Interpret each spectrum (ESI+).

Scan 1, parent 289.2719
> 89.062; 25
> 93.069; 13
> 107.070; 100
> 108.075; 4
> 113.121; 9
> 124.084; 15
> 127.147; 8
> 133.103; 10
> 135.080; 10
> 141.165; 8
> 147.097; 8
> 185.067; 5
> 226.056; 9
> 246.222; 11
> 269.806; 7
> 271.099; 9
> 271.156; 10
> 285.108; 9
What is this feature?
C17H37O3+; most likely C17H36O3 as [M+H]+. No structure assigned. This scan alone may not settle the call. Confidence 0.89. It comes off at 417 s.
Assigned peaks: 141.165 C10H21+; 127.147 C9H19+; 107.070 C4H11O3+; 93.069 C7H9+
Chance of each structure for C17H36O3 [M+H]+: 2-(2-tridecoxyethoxy)ethanol, CCCCCCCCCCCCCOCCOCCO (0.10); something else (0.90)

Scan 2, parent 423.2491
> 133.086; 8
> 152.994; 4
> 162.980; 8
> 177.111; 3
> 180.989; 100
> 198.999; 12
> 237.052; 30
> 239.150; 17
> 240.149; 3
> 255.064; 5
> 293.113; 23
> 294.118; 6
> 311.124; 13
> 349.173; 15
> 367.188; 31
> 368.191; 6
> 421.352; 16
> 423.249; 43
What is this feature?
Likely dibutyl 2-dibutoxyphosphorylbutanedioate, CCCCOC(=O)CC(C(=O)OCCCC)P(=O)(OCCCC)OCCCC (C20H39O7P, [M+H]+). Confidence 0.75. It comes off at 408 s.
Assigned peaks: 423.249 C20H40O7P+ precursor; 367.188 C16H32O7P+; 311.124 C12H24O7P+; 293.113 C12H22O6P+; 255.064 C8H16O7P+; 237.052 C8H14O6P+; 198.999 C4H8O7P+; 180.989 C4H6O6P+; 162.980 C4H4O5P+; 152.994 C3H6O5P+; 133.086 C6H13O3+
Chance of each structure for C20H39O7P [M+H]+: dibutyl 2-dibutoxyphosphorylbutanedioate, CCCCOC(=O)CC(C(=O)OCCCC)P(=O)(OCCCC)OCCCC (0.75); something else (0.25)

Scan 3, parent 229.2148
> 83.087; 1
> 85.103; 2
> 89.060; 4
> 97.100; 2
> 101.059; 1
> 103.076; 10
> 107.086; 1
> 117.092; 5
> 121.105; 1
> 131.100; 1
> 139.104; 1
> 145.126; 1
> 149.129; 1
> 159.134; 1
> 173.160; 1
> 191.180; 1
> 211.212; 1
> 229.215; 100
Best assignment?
Likely the lipid FA 14:0 (C14H28O2, [M+H]+). Confidence 0.74. It comes off at 418 s.
Assigned peaks: 229.215 C14H29O2+ precursor; 117.092 C6H13O2+; 107.086 C8H11+; 103.076 C5H11O2+; 101.059 C5H9O2+; 97.100 C7H13+; 83.087 C6H11+

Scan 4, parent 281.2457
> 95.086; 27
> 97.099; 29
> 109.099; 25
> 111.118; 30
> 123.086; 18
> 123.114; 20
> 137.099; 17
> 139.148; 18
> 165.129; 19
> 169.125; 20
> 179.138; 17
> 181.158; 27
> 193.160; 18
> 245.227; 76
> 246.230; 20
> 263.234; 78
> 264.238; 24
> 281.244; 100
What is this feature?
Precursor loses 2 H2O to 245.227. Low-mass fragments fit 139.148 C10H19+, 111.118 C8H15+. No formula scored well. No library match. It comes off at 404 s.

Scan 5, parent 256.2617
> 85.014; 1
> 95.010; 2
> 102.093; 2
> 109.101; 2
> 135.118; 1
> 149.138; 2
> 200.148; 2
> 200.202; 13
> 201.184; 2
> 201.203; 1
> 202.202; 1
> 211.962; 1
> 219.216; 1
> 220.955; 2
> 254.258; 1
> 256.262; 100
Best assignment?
C16H34NO+; most likely C16H33NO as [M+H]+. No structure assigned. Confidence 0.86. It comes off at 405 s.
Assigned peaks: 256.262 C16H34NO+ precursor; 200.202 C12H26NO+; 135.118 C10H15+; 109.101 C8H13+; 102.093 C5H12NO+
Chance of each structure for C16H33NO [M+H]+: N-butyldodecanamide, CCCCCCCCCCCC(=O)NCCCC (0.17); something else (0.83)

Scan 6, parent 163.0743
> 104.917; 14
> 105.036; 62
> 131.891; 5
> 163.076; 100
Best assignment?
Ion formula C10H11O2+; adduct and structure open. This scan alone may not settle the call. It comes off at 423 s.

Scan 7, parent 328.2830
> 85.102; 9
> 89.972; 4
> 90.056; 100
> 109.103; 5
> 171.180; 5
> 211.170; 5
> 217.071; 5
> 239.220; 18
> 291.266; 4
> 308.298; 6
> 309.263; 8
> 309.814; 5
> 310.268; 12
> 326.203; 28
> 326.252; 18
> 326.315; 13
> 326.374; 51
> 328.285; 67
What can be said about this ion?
C19H38NO3+; most likely C19H37NO3 as [M+H]+. No structure assigned. It comes off at 417 s.

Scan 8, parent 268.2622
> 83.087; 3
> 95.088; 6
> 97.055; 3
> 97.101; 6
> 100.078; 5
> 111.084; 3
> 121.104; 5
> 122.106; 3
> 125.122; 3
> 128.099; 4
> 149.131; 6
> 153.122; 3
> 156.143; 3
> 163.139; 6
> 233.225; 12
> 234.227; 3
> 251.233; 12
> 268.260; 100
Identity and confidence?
Precursor loses H2O + NH3 to 233.225. Low-mass fragments fit 97.101 C7H13+, 83.087 C6H11+. No formula scored well. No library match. It comes off at 415 s.

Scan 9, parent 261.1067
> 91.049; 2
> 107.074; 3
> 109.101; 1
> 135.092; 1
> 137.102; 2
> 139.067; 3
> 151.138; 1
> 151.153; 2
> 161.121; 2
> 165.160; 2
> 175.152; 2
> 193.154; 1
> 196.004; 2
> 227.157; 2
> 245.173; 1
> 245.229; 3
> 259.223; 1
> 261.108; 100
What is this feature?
Ion formula C13H18NaO4+; adduct and structure open. This ion alone may not settle the call. It comes off at 414 s.

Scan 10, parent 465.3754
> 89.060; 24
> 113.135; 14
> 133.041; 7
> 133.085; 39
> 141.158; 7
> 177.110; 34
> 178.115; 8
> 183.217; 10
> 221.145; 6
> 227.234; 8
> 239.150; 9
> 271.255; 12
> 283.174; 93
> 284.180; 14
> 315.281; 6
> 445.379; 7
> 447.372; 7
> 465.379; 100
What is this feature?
Tentative composition C25H53O7+. This scan alone may not settle the call. Confidence 0.79. It comes off at 407 s.
Assigned peaks: 465.379 C25H53O7+ precursor; 447.372 C25H51O6+; 283.174 C12H27O7+; 239.150 C10H23O6+
Chance of each structure for C25H52O7 [M+H]+: CCCCCCCCCCCCCOCCOCCOCCOCCOCCOCCO (0.23); CCCCCCCC(CCCCC)OCCOCCOCCOCCOCCOCCO (0.06); CC(C)CCCCCCCCCCOCCOCCOCCOCCOCCOCCO (0.05); CCCCCCCCC(CCCC)OCCOCCOCCOCCOCCOCCO (0.04); CCCCCCC(CCCCC)COCCOCCOCCOCCOCCOCCO (0.03); something else (0.59)

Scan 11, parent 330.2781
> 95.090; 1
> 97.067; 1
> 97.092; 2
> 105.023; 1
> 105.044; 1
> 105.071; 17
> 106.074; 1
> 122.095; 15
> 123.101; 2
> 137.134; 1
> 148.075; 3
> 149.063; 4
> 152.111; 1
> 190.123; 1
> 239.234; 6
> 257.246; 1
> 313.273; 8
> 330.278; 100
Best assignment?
C22H36NO+; most likely C22H35NO as [M+H]+. No structure assigned. Confidence 0.80. It comes off at 427 s.
Assigned peaks: 330.278 C22H36NO+ precursor; 190.123 C12H16NO+; 148.075 C9H10NO+; 137.134 C10H17+; 122.095 C8H12N+; 105.071 C8H9+

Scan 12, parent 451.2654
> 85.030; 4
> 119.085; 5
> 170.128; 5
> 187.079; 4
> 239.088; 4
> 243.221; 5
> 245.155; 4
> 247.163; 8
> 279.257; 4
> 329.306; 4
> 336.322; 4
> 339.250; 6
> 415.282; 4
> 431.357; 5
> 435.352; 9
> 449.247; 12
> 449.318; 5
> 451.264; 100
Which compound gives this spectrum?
Low-mass fragments fit 85.030 C4H5O2+. No formula scored well. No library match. It comes off at 416 s.

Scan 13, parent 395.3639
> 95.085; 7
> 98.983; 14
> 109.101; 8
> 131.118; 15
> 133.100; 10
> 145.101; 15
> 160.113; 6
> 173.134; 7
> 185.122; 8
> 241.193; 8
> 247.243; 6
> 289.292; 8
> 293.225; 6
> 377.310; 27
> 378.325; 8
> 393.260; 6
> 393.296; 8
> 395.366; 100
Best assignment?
Tentative composition C29H47+. This scan alone may not settle the call. It comes off at 422 s.

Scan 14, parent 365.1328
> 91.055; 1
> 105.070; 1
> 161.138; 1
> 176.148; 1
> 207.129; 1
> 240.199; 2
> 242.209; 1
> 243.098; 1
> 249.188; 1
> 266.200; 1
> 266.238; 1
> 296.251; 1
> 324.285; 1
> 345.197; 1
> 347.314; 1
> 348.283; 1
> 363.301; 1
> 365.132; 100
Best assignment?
Tentative composition C20H22NaO5+. This ion alone may not settle the call. It comes off at 411 s.

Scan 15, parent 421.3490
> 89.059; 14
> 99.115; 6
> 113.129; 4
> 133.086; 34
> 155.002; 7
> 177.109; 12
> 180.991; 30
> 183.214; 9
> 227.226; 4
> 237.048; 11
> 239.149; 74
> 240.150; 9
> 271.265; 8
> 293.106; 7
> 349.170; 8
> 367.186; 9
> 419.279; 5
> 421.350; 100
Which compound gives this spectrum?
C23H49O6+; most likely C23H48O6 as [M+H]+. No structure assigned. This scan alone may not settle the call. Confidence 0.90. It comes off at 413 s.
Assigned peaks: 421.350 C23H49O6+ precursor; 271.265 C17H35O2+; 239.149 C10H23O6+
Chance of each structure for C23H48O6 [M+H]+: 2-[2-[2-[2-(2-tridecoxyethoxy)ethoxy]ethoxy]ethoxy]ethanol, CCCCCCCCCCCCCOCCOCCOCCOCCOCCO (0.31); CC(C)CCCCCCCCCCOCCOCCOCCOCCOCCO (0.03); CCCCCCCCC(CCCC)OCCOCCOCCOCCOCCO (0.03); CCCCCCCOCCOCCOCCOCCOCCOCCCCCC (0.03); something else (0.60)

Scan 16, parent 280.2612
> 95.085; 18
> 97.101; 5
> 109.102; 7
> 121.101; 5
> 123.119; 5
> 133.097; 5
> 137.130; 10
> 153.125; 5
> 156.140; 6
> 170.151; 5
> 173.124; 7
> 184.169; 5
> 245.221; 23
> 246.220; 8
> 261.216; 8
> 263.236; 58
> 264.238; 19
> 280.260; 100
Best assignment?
Precursor loses NH3 to 263.236. Low-mass fragments fit 97.101 C7H13+. No formula scored well. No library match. It comes off at 411 s.

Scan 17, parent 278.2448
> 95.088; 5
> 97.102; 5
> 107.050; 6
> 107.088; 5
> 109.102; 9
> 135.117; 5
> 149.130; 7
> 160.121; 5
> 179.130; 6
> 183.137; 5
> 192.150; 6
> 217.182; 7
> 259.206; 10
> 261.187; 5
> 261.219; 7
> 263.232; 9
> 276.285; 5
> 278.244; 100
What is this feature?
Precursor loses NH3 to 261.219. Low-mass fragments fit 97.102 C7H13+. No formula scored well. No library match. It comes off at 427 s.

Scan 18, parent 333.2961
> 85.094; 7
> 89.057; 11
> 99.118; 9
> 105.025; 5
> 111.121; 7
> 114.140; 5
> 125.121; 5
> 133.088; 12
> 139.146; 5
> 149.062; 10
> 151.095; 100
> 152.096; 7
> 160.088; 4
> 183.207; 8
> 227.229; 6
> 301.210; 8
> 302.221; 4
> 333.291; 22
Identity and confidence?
Tentative composition C19H41O4+. Confidence 0.58. It comes off at 414 s.
Assigned peaks: 151.095 C6H15O4+; 99.118 C7H15+
Chance of each structure for C19H40O4 [M+H]+: 2-[2-(2-tridecoxyethoxy)ethoxy]ethanol, CCCCCCCCCCCCCOCCOCCOCCO (0.44); something else (0.56)

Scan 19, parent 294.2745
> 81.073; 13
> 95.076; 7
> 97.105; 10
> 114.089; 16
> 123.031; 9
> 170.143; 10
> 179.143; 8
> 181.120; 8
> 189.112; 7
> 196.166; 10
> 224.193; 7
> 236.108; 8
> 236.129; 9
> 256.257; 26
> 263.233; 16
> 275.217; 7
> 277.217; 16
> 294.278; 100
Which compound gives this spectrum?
Precursor loses CH5N to 263.233. No formula scored well. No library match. It comes off at 424 s.

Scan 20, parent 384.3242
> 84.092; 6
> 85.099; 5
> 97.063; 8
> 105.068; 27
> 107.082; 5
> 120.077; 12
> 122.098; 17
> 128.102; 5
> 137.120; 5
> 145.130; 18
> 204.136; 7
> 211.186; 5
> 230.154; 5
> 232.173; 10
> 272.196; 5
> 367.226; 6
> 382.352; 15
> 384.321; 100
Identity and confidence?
Low-mass fragments fit 122.098 C8H12N+. No formula scored well. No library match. It comes off at 414 s.

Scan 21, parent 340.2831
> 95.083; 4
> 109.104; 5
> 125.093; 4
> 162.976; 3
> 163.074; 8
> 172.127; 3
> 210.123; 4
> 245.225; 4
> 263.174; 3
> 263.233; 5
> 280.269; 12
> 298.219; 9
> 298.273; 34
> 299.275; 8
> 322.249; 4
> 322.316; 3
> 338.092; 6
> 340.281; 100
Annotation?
Tentative composition C20H38NO3+. It comes off at 406 s.

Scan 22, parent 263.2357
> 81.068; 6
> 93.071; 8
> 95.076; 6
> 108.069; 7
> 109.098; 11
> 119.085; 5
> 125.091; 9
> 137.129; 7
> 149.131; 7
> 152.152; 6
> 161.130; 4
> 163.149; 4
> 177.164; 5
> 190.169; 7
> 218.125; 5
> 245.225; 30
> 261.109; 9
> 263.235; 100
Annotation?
C18H31O+; most likely C18H30O as [M+H]+. No structure assigned. It comes off at 409 s.

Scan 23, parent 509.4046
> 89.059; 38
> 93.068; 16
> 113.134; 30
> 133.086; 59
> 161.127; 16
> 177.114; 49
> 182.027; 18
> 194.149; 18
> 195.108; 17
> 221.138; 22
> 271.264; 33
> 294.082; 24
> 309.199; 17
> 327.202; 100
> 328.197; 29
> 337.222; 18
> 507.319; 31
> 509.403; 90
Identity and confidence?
Tentative composition C27H57O8+. This scan alone may not settle the call. It comes off at 413 s.

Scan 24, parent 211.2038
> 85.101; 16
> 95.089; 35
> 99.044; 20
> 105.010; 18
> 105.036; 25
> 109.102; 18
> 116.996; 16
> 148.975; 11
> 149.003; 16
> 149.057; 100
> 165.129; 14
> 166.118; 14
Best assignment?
Ion formula C14H27O+; adduct and structure open. This scan alone may not settle the call. Much of the strong signal is not assigned to this ion. It comes off at 421 s.

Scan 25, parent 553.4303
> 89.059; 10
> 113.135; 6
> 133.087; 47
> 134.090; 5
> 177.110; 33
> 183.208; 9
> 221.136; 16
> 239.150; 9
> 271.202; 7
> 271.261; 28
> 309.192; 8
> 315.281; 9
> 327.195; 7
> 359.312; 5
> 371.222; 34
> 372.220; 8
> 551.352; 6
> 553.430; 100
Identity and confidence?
Tentative composition C29H61O9+. It comes off at 410 s.

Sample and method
Species: Homo sapiens
Instrument: maXis
Study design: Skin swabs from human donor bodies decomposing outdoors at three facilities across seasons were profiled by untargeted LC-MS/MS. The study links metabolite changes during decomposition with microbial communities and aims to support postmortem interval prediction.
Sample: extract: 80% methanol; clinical group: deceased; treatment: decomposition of donor body outdoors; method: reverse phase C18, positive ESI, maXis II; material: skin swab
Study: Postmortem interval prediction using metabolomics - Skin samples during decomposition
MassIVE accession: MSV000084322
